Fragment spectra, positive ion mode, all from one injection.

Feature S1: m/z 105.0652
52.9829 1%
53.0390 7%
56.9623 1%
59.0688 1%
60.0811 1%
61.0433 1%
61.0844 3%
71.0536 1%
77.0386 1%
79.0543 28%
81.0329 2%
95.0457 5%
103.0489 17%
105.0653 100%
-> No formula scored well. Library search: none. Retention time: 11.3 min.

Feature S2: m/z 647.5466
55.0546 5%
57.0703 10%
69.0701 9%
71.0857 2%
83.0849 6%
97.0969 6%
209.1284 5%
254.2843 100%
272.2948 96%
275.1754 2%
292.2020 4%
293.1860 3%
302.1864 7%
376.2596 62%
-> Small ions: 83.0849 C6H11+, 69.0701 C5H9+. No formula scored well. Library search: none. Retention time: 14.5 min.

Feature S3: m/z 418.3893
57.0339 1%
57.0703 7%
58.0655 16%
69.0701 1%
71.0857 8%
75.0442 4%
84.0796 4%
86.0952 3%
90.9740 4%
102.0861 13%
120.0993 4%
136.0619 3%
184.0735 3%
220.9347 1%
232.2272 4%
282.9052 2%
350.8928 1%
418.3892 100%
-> Ion formula probably C24H52NO4+. Confidence 0.60. Retention time: 14.9 min.
Annotated peaks: 57.0339 C3H5O+; 57.0703 C4H9+; 58.0655 C3H8N+; 69.0701 C5H9+; 71.0857 C5H11+; 75.0442 C3H7O2+; 84.0796 C5H10N+; 86.0952 C5H12N+; 232.2272 C13H30NO2+; 418.3892 precursor

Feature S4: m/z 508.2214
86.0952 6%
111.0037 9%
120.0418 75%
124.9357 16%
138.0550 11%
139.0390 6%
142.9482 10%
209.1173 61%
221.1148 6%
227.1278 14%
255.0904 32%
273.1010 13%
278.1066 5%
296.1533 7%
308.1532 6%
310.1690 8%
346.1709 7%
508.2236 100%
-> Small ions: 139.0390 C7H7O3+. No formula scored well. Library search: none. Retention time: 11.3 min.

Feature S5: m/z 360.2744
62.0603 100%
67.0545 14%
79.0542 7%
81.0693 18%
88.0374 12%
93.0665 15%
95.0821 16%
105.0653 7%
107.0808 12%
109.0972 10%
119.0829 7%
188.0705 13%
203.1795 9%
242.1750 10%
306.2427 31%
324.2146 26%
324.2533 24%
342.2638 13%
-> C19H38NO5+; most likely C19H37NO5 as [M+H]+. No structure assigned. Retention time: 11.1 min.

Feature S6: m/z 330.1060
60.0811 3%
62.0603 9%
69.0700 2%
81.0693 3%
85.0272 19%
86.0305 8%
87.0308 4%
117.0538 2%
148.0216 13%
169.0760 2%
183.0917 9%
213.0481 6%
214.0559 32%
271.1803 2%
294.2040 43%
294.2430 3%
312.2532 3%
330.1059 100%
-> Ion formula probably C20H16N3S+. This scan alone may not settle the call. Retention time: 12.2 min.

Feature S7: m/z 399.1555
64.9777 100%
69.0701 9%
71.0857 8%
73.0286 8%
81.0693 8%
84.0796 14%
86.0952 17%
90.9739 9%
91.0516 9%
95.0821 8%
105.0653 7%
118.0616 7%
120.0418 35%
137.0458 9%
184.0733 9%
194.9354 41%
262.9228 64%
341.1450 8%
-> Ion formula C21H23N2O6+; adduct and structure open. This scan alone may not settle the call. Some main peaks are unassigned, so the spectrum may be mixed. Retention time: 12.2 min.

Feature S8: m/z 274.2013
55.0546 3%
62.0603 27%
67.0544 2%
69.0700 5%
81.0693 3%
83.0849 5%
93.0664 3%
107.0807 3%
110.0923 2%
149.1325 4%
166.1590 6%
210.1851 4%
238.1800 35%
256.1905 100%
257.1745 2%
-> Tentatively O=C(O)CCCCCCCCCCC(=O)NCCO or a related isomer (C14H27NO4, [M+H]+). Confidence 0.52. Retention time: 11.1 min.
Annotated peaks: 62.0603 C2H8NO+; 69.0700 C5H9+; 83.0849 C6H11+; 166.1590 C11H20N+; 238.1800 C14H24NO2+; 256.1905 C14H26NO3+
Ranked candidates for C14H27NO4 [M+H]+: O=C(O)CCCCCCCCCCC(=O)NCCO 35%; other 65%

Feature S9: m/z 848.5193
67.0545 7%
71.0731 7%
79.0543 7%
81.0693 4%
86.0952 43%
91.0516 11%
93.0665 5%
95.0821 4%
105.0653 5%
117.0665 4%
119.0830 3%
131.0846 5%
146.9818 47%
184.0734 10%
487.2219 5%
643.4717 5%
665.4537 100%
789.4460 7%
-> C48H76NNaO8P+; most likely C48H76NO8P as [M+Na]+. No structure assigned. Class: Glycerophospholipids. Confidence 0.96. Retention time: 14.1 min.
Annotated peaks: 67.0545 C5H7+; 79.0543 C6H7+; 86.0952 C5H12N+; 131.0846 C10H11+; 146.9818 C2H5NaO4P+; 487.2219 C27H36O6P+; 789.4460 C45H67NaO8P+

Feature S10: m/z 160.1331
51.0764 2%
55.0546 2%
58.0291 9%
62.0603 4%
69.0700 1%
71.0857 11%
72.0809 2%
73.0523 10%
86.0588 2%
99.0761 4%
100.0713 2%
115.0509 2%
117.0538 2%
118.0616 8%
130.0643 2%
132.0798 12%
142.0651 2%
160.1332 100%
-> Ion formula probably C8H18NO2+. Confidence 0.88. Retention time: 12.3 min.
Annotated peaks: 55.0546 C4H7+; 58.0291 C2H4NO+; 62.0603 C2H8NO+; 69.0700 C5H9+; 71.0857 C5H11+; 72.0809 C4H10N+; 86.0588 C4H8NO+; 160.1332 precursor

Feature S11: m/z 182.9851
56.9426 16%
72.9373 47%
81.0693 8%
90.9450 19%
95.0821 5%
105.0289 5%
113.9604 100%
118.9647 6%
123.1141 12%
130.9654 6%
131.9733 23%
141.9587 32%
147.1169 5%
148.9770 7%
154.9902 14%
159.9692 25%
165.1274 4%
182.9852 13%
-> Likely inorganic or metal-containing ion. Confidence 0.80. Retention time: 14.4 min.

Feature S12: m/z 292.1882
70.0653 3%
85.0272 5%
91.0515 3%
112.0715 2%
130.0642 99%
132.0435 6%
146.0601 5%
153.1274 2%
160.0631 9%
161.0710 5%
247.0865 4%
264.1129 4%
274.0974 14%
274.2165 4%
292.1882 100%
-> Small ions: 132.0435 C8H6NO+, 130.0642 C9H8N+. Often a marker: 130.0642 (indole methylene); isomers are possible. No formula scored well. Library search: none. Retention time: 11.1 min.

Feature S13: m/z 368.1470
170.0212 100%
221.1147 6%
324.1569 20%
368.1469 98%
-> Ion formula probably C19H23NNaO5+. Confidence 0.87. Retention time: 11.2 min.
Annotated peaks: 170.0212 C8H5NNaO2+; 221.1147 C11H18NaO3+; 368.1469 precursor

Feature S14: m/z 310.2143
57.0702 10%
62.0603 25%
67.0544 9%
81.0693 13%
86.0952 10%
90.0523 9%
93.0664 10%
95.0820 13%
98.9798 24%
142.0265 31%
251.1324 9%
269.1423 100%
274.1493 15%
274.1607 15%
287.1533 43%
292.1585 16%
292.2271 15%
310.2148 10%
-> Small ions: 81.0693 C6H9+, 67.0544 C5H7+, 62.0603 C2H8NO+. No formula scored well. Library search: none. Retention time: 13.2 min.

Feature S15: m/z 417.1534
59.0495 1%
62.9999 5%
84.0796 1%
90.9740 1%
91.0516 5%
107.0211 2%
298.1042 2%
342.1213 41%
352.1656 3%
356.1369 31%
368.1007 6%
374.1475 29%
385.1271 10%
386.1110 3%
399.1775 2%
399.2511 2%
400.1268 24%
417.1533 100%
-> Tentative formulas, best first: C14H29N2O10S+ 0.10. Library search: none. Retention time: 12.7 min.

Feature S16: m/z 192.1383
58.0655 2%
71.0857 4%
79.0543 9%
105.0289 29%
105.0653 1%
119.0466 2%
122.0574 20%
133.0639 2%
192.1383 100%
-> Small ions: 133.0639 C9H9O+, 79.0543 C6H7+, 71.0857 C5H11+. No formula scored well. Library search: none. Retention time: 13.1 min.

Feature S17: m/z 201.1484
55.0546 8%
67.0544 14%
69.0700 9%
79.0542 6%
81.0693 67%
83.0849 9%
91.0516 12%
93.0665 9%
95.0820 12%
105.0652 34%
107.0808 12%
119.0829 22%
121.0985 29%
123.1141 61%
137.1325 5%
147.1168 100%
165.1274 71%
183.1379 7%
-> C11H21O3+; most likely C11H20O3 as [M+H]+. No structure assigned. Confidence 0.87. Retention time: 11.3 min.
Annotated peaks: 55.0546 C4H7+; 67.0544 C5H7+; 69.0700 C5H9+; 79.0542 C6H7+; 81.0693 C6H9+; 83.0849 C6H11+; 137.1325 C10H17+; 147.1168 C11H15+; 165.1274 C11H17O+; 183.1379 C11H19O2+

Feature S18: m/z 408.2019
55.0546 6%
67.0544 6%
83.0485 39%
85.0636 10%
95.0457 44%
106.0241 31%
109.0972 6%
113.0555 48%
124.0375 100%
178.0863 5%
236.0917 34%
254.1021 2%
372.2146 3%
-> Small ions: 83.0485 C5H7O+, 67.0544 C5H7+. No formula scored well. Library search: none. Retention time: 12.2 min.

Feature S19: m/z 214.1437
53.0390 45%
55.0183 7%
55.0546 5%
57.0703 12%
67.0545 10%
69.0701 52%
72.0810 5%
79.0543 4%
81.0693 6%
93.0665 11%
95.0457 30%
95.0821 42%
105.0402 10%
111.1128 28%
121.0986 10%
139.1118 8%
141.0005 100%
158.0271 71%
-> Ion formula probably C11H20NO3+. Some main peaks are unassigned, so the spectrum may be mixed. Retention time: 12.4 min.

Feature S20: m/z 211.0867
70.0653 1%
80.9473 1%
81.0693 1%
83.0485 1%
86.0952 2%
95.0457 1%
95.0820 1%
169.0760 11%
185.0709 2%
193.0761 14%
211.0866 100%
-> Likely 1-acetyl beta carboline, CC(=O)c1nccc2c1[nH]c1ccccc12 (C13H10N2O, [M+H]+). Confidence 0.73. Retention time: 13.2 min.
Annotated peaks: 83.0485 C5H7O+; 169.0760 C11H9N2+; 185.0709 C11H9N2O+; 193.0761 C13H9N2+; 211.0866 precursor
Ranked candidates for C13H10N2O [M+H]+: 1-acetyl beta carboline, CC(=O)c1nccc2c1[nH]c1ccccc12 73%; 1-(9H-pyrido[3,4-b]indol-4-yl)ethanone, CC(=O)c1cncc2[nH]c3ccccc3c12 5%; other 22%

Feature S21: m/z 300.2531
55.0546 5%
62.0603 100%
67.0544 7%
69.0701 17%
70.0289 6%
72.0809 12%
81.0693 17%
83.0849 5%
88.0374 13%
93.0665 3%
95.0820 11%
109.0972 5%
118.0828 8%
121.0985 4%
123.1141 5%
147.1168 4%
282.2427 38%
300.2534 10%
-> Tentatively the lipid NAE 15:1;O (C17H33NO3, [M+H]+). Confidence 0.72. Retention time: 11.7 min.
Annotated peaks: 55.0546 C4H7+; 62.0603 C2H8NO+; 67.0544 C5H7+; 69.0701 C5H9+; 70.0289 C3H4NO+; 72.0809 C4H10N+; 81.0693 C6H9+; 83.0849 C6H11+; 147.1168 C11H15+; 300.2534 precursor

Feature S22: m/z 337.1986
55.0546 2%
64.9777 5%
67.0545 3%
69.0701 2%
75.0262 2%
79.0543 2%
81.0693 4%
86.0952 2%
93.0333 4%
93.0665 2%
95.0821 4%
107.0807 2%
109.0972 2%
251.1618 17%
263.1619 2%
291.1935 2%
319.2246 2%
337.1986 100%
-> Small ions: 107.0807 C3H11N2O2+, 93.0333 C6H5O+, 81.0693 C6H9+, 79.0543 C6H7+, 69.0701 C5H9+, 67.0545 C5H7+. Tentative formulas, best first: C15H25N6O3+ 0.44. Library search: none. Retention time: 13.9 min.

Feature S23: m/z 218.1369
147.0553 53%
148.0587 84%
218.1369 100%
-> Ion formula C13H17N2O+; adduct and structure open. The selected precursor is its M+1 isotope peak. Retention time: 13.2 min.

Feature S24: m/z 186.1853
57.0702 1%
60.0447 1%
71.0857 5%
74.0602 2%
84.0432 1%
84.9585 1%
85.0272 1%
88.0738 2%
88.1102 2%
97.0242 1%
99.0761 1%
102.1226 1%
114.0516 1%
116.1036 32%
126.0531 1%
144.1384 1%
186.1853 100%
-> Ion formula C11H24NO+; adduct and structure open. Retention time: 13.8 min.

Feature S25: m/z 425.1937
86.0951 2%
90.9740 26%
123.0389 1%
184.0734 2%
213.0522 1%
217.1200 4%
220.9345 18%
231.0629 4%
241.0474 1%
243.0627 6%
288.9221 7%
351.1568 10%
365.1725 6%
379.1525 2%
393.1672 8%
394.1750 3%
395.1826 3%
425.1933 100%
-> Losses from the precursor: CH2O to 395.1826, CH4O to 393.1672. No formula scored well. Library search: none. Retention time: 13.6 min.

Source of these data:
Species: Caenorhabditis elegans
Instrument: Q Exactive HF
Run details: genotype: cest-33 mutant; method: positive ion mode; material: spent medium (exo-metabolome)
Study: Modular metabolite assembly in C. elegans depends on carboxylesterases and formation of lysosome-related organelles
Tags: metabolomics, C. elegans, carboxylesterase, biosynthesis, Lysosome related organelles, Gut granules
